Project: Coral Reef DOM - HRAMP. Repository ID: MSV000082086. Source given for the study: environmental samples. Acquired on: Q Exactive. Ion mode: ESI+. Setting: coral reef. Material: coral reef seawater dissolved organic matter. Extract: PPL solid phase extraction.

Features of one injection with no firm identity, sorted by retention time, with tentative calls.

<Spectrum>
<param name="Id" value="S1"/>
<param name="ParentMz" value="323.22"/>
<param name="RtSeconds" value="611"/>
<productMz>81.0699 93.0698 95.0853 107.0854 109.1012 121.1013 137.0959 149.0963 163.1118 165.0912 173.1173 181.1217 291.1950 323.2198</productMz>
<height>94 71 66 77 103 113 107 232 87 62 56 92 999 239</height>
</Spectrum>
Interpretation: By mass alone: 149.0963 C10H13O+, 121.1013 C9H13+, 109.1012 C8H13+, 107.0854 C8H11+, 95.0853 C7H11+, 93.0698 C7H9+, 81.0699 C6H9+. Formula: undetermined. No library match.

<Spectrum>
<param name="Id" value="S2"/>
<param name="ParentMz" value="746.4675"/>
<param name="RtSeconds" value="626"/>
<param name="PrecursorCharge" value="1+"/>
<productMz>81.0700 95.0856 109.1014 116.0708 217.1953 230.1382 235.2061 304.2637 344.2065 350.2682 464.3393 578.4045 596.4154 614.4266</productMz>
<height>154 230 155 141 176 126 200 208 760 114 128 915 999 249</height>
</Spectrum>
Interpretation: By mass alone: 116.0708 C5H10NO2+, 109.1014 C8H13+, 95.0856 C7H11+, 81.0700 C6H9+. Formula: undetermined. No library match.

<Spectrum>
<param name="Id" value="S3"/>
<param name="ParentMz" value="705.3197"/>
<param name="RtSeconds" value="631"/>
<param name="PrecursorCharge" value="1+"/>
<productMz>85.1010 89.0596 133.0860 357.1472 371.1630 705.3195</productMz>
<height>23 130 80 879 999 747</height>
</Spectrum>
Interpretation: By mass alone: 89.0596 C4H9O2+. Formula: undetermined. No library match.

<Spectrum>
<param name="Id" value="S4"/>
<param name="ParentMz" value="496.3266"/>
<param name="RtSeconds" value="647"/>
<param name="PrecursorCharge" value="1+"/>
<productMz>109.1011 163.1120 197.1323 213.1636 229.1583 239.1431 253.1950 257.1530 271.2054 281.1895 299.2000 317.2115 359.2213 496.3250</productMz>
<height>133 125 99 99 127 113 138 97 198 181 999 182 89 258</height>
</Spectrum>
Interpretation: By mass alone: 163.1120 C11H15O+, 109.1011 C8H13+. Formula: undetermined. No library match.

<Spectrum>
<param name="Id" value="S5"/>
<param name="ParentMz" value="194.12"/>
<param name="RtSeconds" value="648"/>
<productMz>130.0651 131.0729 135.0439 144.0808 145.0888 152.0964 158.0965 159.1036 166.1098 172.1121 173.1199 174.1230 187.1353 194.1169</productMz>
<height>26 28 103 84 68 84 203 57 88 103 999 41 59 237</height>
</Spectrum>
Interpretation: Formula: undetermined. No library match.

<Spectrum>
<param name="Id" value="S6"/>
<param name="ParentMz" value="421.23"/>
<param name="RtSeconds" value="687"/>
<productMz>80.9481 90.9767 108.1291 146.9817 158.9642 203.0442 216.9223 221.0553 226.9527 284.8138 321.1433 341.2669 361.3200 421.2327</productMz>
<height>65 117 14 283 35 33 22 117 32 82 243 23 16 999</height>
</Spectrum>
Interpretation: Formula: undetermined. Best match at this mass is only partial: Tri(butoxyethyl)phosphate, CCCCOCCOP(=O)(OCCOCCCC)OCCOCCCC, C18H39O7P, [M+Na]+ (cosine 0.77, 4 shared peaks).

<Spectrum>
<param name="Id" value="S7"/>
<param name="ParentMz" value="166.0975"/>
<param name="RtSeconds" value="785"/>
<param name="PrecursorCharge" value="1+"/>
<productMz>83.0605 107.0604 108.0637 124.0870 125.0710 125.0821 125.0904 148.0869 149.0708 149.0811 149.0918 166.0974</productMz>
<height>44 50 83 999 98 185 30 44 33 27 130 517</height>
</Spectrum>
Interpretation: By mass alone: 125.0821 C5H9N4+, 125.0710 C6H9N2O+. Formula: undetermined. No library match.

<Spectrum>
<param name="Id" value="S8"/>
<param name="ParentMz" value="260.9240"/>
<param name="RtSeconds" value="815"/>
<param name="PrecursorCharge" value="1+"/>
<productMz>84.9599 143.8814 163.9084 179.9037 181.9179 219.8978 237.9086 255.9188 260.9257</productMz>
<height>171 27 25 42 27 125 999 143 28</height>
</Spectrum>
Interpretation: Reads as inorganic or metal-containing ion.

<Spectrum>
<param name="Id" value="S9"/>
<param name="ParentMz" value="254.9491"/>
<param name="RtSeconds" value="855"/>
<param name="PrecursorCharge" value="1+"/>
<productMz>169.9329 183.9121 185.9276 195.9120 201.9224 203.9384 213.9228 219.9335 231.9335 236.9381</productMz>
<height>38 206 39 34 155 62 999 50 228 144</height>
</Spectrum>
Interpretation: Reads as inorganic or metal-containing ion.

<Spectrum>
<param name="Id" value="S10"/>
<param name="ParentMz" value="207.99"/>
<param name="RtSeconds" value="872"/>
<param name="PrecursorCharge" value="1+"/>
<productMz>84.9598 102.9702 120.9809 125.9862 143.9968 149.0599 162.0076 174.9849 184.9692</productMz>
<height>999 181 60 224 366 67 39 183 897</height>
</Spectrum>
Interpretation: Reads as inorganic or metal-containing ion.
